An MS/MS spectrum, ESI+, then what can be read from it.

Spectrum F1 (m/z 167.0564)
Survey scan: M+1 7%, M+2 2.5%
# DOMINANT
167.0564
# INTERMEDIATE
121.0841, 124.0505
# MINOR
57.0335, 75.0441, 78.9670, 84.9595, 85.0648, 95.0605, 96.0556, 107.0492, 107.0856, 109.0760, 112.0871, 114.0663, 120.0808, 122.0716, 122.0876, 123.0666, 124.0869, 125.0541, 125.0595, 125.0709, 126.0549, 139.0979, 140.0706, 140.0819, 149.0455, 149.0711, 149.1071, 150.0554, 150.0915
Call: Ion C6H7N4O2+, likely [M+H]+ of C6H6N4O2; structure open. tR 157 s. Collision energy 35.

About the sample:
MS platform: Thermo Orbitrap Exploris 480
Run type: pooled QC
Run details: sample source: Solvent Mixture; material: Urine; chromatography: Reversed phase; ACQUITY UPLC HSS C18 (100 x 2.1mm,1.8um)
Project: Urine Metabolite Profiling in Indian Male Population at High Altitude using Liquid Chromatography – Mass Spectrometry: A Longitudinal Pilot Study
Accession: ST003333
